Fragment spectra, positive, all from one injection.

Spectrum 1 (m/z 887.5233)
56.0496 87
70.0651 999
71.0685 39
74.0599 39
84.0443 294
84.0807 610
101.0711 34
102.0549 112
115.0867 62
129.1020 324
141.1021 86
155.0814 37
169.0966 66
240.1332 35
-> Fragments with one fitting formula: 84.0807 C5H10N+, 84.0443 C4H6NO+, 70.0651 C4H8N+. Commonly read as 84.0807 (lysine or pipecolate immonium), 84.0443 (glutamate or glutamine fragment), 70.0651 (proline immonium), though other structures fit. Elutes at 225 s.

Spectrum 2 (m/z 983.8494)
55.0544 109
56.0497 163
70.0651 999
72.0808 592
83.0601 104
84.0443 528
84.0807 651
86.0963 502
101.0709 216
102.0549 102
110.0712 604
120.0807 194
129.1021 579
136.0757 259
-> Fragments with one fitting formula: 110.0712 C5H8N3+, 84.0807 C5H10N+, 70.0651 C4H8N+. Commonly read as 110.0712 (histidine immonium), 84.0807 (lysine or pipecolate immonium), 70.0651 (proline immonium), though other structures fit. Elutes at 272 s.

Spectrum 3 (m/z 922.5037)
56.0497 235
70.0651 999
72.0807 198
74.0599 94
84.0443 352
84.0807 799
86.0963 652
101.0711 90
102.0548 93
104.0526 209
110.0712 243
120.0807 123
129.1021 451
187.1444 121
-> Fragments with one fitting formula: 86.0963 C5H12N+, 84.0807 C5H10N+, 70.0651 C4H8N+. Commonly read as 86.0963 (leucine or isoleucine immonium), 84.0807 (lysine or pipecolate immonium), 70.0651 (proline immonium), though other structures fit. Elutes at 267 s.

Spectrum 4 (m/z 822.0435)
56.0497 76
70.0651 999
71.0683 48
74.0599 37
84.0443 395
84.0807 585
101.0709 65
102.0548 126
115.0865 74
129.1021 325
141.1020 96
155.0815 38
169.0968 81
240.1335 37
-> Fragments with one fitting formula: 84.0807 C5H10N+, 84.0443 C4H6NO+, 70.0651 C4H8N+. Commonly read as 84.0807 (lysine or pipecolate immonium), 84.0443 (glutamate or glutamine fragment), 70.0651 (proline immonium), though other structures fit. Elutes at 224 s.

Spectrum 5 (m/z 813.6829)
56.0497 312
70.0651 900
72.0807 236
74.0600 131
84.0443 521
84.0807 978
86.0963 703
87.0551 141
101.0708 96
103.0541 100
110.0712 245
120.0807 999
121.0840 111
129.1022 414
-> Fragments with one fitting formula: 120.0807 C8H10N+, 84.0807 C5H10N+, 70.0651 C4H8N+. Commonly read as 120.0807 (phenylalanine immonium), 84.0807 (lysine or pipecolate immonium), 70.0651 (proline immonium), though other structures fit. Elutes at 277 s.

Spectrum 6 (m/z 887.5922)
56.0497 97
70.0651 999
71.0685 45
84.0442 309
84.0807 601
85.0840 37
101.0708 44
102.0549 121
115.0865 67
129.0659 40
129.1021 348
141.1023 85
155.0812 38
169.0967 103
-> Fragments with one fitting formula: 84.0807 C5H10N+, 84.0442 C4H6NO+, 70.0651 C4H8N+. Commonly read as 84.0807 (lysine or pipecolate immonium), 84.0442 (glutamate or glutamine fragment), 70.0651 (proline immonium), though other structures fit. Elutes at 225 s.

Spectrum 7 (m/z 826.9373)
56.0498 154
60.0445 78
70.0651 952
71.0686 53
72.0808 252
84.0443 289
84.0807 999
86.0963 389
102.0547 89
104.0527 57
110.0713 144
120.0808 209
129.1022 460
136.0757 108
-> Fragments with one fitting formula: 86.0963 C5H12N+, 84.0807 C5H10N+, 70.0651 C4H8N+. Commonly read as 86.0963 (leucine or isoleucine immonium), 84.0807 (lysine or pipecolate immonium), 70.0651 (proline immonium), though other structures fit. Elutes at 264 s.

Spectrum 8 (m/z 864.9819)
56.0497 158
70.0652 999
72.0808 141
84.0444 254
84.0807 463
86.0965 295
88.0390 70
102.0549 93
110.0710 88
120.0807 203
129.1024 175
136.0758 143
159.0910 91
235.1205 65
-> Fragments with one fitting formula: 86.0965 C5H12N+, 84.0807 C5H10N+, 70.0652 C4H8N+. Commonly read as 86.0965 (leucine or isoleucine immonium), 84.0807 (lysine or pipecolate immonium), 70.0652 (proline immonium), though other structures fit. Elutes at 277 s.

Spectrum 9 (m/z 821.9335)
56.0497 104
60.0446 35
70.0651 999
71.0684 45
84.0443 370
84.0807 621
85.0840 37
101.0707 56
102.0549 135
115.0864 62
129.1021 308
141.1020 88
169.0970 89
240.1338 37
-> Fragments with one fitting formula: 84.0807 C5H10N+, 84.0443 C4H6NO+, 70.0651 C4H8N+. Commonly read as 84.0807 (lysine or pipecolate immonium), 84.0443 (glutamate or glutamine fragment), 70.0651 (proline immonium), though other structures fit. Elutes at 224 s.

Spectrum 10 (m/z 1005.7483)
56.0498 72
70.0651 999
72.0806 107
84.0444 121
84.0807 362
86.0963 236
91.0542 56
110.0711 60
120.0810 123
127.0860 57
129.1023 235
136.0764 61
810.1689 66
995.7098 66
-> Fragments with one fitting formula: 86.0963 C5H12N+, 84.0807 C5H10N+, 70.0651 C4H8N+. Commonly read as 86.0963 (leucine or isoleucine immonium), 84.0807 (lysine or pipecolate immonium), 70.0651 (proline immonium), though other structures fit. Elutes at 274 s.

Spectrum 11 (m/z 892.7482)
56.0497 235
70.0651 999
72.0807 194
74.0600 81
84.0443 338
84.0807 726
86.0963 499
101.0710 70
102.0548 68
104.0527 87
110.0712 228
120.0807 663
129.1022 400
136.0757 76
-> Fragments with one fitting formula: 120.0807 C8H10N+, 84.0807 C5H10N+, 70.0651 C4H8N+. Commonly read as 120.0807 (phenylalanine immonium), 84.0807 (lysine or pipecolate immonium), 70.0651 (proline immonium), though other structures fit. Elutes at 275 s.

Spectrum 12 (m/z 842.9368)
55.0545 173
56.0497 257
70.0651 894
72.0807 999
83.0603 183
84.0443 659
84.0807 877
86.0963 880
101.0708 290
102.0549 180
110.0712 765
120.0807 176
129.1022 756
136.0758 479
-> Fragments with one fitting formula: 86.0963 C5H12N+, 72.0807 C4H10N+, 70.0651 C4H8N+. Commonly read as 86.0963 (leucine or isoleucine immonium), 70.0651 (proline immonium), though other structures fit. Elutes at 265 s.

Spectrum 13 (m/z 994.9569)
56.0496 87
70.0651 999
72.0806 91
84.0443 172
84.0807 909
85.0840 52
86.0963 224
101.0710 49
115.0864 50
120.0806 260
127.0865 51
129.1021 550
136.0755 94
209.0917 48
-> Fragments with one fitting formula: 120.0806 C8H10N+, 84.0807 C5H10N+, 70.0651 C4H8N+. Commonly read as 120.0806 (phenylalanine immonium), 84.0807 (lysine or pipecolate immonium), 70.0651 (proline immonium), though other structures fit. Elutes at 263 s.

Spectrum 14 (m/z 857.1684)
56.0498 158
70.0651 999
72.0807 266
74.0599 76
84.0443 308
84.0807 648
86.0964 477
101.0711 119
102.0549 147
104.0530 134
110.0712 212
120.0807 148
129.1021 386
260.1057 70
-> Fragments with one fitting formula: 86.0964 C5H12N+, 84.0807 C5H10N+, 70.0651 C4H8N+. Commonly read as 86.0964 (leucine or isoleucine immonium), 84.0807 (lysine or pipecolate immonium), 70.0651 (proline immonium), though other structures fit. Elutes at 271 s.

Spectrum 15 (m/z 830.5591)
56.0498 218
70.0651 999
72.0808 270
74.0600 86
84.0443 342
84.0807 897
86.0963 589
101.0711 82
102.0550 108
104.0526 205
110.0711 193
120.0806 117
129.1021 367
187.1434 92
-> Fragments with one fitting formula: 86.0963 C5H12N+, 84.0807 C5H10N+, 70.0651 C4H8N+. Commonly read as 86.0963 (leucine or isoleucine immonium), 84.0807 (lysine or pipecolate immonium), 70.0651 (proline immonium), though other structures fit. Elutes at 267 s.

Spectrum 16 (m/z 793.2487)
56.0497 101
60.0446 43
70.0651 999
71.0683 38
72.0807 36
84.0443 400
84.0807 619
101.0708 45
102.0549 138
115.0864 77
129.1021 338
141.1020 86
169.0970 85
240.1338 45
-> Fragments with one fitting formula: 84.0807 C5H10N+, 84.0443 C4H6NO+, 70.0651 C4H8N+. Commonly read as 84.0807 (lysine or pipecolate immonium), 84.0443 (glutamate or glutamine fragment), 70.0651 (proline immonium), though other structures fit. Elutes at 224 s.

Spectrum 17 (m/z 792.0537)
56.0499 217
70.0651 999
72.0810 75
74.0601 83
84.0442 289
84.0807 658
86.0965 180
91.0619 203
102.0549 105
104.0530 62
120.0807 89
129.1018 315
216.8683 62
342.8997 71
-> Fragments with one fitting formula: 84.0807 C5H10N+, 84.0442 C4H6NO+, 70.0651 C4H8N+. Commonly read as 84.0807 (lysine or pipecolate immonium), 84.0442 (glutamate or glutamine fragment), 70.0651 (proline immonium), though other structures fit. Elutes at 254 s.

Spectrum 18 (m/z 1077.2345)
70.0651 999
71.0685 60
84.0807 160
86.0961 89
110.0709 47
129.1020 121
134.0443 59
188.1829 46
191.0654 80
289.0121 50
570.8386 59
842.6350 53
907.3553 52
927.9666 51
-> Fragments with one fitting formula: 86.0961 C5H12N+, 84.0807 C5H10N+, 70.0651 C4H8N+. Commonly read as 84.0807 (lysine or pipecolate immonium), 70.0651 (proline immonium), though other structures fit. Elutes at 244 s.

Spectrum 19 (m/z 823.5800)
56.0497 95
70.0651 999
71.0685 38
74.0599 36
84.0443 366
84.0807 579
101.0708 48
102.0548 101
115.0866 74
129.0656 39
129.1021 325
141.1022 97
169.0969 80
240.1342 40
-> Fragments with one fitting formula: 84.0807 C5H10N+, 84.0443 C4H6NO+, 70.0651 C4H8N+. Commonly read as 84.0807 (lysine or pipecolate immonium), 84.0443 (glutamate or glutamine fragment), 70.0651 (proline immonium), though other structures fit. Elutes at 225 s.

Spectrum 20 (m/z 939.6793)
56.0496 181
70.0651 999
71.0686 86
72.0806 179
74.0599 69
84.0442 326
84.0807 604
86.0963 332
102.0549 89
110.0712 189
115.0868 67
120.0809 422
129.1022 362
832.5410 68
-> Fragments with one fitting formula: 120.0809 C8H10N+, 84.0807 C5H10N+, 70.0651 C4H8N+. Commonly read as 120.0809 (phenylalanine immonium), 84.0807 (lysine or pipecolate immonium), 70.0651 (proline immonium), though other structures fit. Elutes at 278 s.

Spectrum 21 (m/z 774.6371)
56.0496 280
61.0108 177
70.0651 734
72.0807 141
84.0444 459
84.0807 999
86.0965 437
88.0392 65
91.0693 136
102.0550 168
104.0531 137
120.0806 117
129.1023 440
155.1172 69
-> Fragments with one fitting formula: 84.0807 C5H10N+, 84.0444 C4H6NO+, 70.0651 C4H8N+. Commonly read as 84.0807 (lysine or pipecolate immonium), 84.0444 (glutamate or glutamine fragment), 70.0651 (proline immonium), though other structures fit. Elutes at 276 s.

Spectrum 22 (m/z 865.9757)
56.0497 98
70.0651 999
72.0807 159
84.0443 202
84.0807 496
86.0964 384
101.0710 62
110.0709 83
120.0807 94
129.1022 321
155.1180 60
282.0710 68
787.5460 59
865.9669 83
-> Fragments with one fitting formula: 86.0964 C5H12N+, 84.0807 C5H10N+, 70.0651 C4H8N+. Commonly read as 86.0964 (leucine or isoleucine immonium), 84.0807 (lysine or pipecolate immonium), 70.0651 (proline immonium), though other structures fit. Elutes at 254 s.

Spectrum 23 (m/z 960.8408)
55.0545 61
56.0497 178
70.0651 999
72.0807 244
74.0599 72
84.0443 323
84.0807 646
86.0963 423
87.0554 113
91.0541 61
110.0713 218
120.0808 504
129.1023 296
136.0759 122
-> Fragments with one fitting formula: 120.0808 C8H10N+, 84.0807 C5H10N+, 70.0651 C4H8N+. Commonly read as 120.0808 (phenylalanine immonium), 84.0807 (lysine or pipecolate immonium), 70.0651 (proline immonium), though other structures fit. Elutes at 278 s.

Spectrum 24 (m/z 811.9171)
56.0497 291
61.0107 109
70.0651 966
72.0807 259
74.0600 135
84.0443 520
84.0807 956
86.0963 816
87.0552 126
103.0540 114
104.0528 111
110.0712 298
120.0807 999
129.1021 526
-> Fragments with one fitting formula: 120.0807 C8H10N+, 84.0807 C5H10N+, 70.0651 C4H8N+. Commonly read as 120.0807 (phenylalanine immonium), 84.0807 (lysine or pipecolate immonium), 70.0651 (proline immonium), though other structures fit. Elutes at 274 s.

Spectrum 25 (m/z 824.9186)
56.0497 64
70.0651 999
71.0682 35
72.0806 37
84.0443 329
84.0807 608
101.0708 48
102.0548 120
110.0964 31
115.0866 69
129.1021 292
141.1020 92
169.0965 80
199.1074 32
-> Fragments with one fitting formula: 84.0807 C5H10N+, 84.0443 C4H6NO+, 70.0651 C4H8N+. Commonly read as 84.0807 (lysine or pipecolate immonium), 84.0443 (glutamate or glutamine fragment), 70.0651 (proline immonium), though other structures fit. Elutes at 226 s.

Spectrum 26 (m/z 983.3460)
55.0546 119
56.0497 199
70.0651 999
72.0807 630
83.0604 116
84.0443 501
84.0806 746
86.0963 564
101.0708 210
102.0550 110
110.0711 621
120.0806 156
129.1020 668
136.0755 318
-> Fragments with one fitting formula: 84.0806 C5H10N+, 72.0807 C4H10N+, 70.0651 C4H8N+. Commonly read as 84.0806 (lysine or pipecolate immonium), 70.0651 (proline immonium), though other structures fit. Elutes at 271 s.

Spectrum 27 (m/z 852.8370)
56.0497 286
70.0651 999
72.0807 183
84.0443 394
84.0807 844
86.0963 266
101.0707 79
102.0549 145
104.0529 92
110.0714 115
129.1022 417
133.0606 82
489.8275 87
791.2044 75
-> Fragments with one fitting formula: 84.0807 C5H10N+, 84.0443 C4H6NO+, 70.0651 C4H8N+. Commonly read as 84.0807 (lysine or pipecolate immonium), 84.0443 (glutamate or glutamine fragment), 70.0651 (proline immonium), though other structures fit. Elutes at 246 s.

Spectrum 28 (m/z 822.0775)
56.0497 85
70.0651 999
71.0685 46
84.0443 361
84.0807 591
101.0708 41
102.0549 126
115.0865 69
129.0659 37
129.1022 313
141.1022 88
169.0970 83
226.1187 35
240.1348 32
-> Fragments with one fitting formula: 84.0807 C5H10N+, 84.0443 C4H6NO+, 70.0651 C4H8N+. Commonly read as 84.0807 (lysine or pipecolate immonium), 84.0443 (glutamate or glutamine fragment), 70.0651 (proline immonium), though other structures fit. Elutes at 224 s.

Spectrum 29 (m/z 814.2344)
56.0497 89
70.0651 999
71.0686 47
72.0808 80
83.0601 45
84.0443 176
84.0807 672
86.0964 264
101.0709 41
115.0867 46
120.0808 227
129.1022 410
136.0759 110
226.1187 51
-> Fragments with one fitting formula: 86.0964 C5H12N+, 84.0807 C5H10N+, 70.0651 C4H8N+. Commonly read as 86.0964 (leucine or isoleucine immonium), 84.0807 (lysine or pipecolate immonium), 70.0651 (proline immonium), though other structures fit. Elutes at 266 s.

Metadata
Organism: Mus musculus
Instrument: Q Exactive
Preparation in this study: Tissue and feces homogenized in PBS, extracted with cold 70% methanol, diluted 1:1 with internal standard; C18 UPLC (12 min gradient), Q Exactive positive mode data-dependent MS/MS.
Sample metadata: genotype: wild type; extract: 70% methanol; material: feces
Data set: BAAT knockout mouse metabolome
